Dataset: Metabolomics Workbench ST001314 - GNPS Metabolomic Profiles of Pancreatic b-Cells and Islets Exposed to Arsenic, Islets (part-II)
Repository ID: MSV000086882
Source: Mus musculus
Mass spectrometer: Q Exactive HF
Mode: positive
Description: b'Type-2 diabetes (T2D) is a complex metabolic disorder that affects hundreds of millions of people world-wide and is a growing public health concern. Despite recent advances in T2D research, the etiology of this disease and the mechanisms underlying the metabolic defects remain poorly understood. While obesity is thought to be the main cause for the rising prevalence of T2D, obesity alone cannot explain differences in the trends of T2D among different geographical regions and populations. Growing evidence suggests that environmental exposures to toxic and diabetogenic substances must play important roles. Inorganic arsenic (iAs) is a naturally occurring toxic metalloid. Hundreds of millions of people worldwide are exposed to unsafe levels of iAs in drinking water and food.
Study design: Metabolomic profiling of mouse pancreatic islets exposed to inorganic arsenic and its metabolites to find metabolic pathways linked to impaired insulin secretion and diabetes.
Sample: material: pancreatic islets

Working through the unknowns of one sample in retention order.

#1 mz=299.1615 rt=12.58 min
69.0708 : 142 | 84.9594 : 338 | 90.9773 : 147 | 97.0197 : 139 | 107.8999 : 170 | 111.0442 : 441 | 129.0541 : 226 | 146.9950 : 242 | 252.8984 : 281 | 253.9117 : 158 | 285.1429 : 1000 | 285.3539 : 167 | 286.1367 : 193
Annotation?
No confident formula. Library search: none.

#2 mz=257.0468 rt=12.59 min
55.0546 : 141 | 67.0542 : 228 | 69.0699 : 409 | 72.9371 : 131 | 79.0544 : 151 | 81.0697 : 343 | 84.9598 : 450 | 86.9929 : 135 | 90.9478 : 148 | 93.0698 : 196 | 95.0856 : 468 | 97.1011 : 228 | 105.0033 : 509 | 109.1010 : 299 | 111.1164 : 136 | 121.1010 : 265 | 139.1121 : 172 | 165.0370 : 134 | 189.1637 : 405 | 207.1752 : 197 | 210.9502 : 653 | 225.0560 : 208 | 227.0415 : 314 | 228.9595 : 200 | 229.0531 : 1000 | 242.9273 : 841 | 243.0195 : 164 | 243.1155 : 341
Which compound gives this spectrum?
No confident formula. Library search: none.

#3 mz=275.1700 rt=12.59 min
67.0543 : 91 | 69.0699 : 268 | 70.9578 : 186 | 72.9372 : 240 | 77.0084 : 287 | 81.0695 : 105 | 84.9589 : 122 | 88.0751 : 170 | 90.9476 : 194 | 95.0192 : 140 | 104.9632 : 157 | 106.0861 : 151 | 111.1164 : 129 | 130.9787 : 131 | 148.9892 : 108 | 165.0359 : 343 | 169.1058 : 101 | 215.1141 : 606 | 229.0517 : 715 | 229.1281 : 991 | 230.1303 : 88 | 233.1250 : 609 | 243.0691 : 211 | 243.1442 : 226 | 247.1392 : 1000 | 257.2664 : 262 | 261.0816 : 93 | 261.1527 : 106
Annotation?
Neutral losses: C2H4 to 247.1392, CH4O to 243.1442, C2H6O to 229.1281. No confident formula. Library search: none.

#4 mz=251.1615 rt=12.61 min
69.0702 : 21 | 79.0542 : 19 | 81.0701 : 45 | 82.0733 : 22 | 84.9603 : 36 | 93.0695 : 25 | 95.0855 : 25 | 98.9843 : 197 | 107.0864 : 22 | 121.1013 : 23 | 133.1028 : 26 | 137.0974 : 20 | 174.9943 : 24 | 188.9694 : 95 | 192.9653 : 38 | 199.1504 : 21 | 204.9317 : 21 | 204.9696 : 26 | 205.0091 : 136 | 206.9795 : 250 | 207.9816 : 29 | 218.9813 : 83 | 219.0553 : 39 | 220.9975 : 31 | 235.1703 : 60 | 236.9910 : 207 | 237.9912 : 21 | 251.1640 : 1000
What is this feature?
No confident formula. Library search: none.

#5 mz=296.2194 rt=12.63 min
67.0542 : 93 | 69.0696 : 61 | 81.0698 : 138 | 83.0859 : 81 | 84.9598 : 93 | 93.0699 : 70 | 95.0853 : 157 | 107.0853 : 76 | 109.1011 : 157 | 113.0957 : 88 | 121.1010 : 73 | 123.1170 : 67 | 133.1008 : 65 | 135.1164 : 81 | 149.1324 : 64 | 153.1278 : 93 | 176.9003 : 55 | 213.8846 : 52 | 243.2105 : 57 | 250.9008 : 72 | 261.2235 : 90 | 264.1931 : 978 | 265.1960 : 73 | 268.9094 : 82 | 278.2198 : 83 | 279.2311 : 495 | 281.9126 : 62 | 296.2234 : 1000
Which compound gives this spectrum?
Neutral losses: CH4O to 264.1931. No confident formula. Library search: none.

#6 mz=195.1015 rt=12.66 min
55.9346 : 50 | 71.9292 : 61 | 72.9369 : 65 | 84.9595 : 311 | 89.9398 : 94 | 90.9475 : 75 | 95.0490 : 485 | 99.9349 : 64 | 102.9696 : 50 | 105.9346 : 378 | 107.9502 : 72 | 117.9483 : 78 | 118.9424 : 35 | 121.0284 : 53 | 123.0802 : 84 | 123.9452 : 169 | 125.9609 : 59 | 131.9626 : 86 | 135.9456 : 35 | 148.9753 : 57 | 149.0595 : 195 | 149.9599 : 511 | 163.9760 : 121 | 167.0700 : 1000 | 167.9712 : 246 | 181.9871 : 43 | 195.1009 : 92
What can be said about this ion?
Tentatively Ethyl 4-ethoxybenzoate, CCOC(=O)c1ccc(OCC)cc1 (C11H14O3, [M+H]+). Some main peaks are unassigned, so the spectrum may be mixed.

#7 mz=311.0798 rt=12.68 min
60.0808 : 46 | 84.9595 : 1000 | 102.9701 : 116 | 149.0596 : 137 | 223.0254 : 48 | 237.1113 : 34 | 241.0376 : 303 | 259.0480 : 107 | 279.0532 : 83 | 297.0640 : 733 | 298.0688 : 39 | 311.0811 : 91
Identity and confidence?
Likely calcium adduct ion: CaC13H19O6+. (p = 0.69)

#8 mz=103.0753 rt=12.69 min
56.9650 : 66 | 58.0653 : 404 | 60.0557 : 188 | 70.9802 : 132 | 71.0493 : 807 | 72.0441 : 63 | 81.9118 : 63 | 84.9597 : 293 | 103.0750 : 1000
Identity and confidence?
C5H11O2+; most likely C5H10O2 as [M+H]+. No structure assigned.
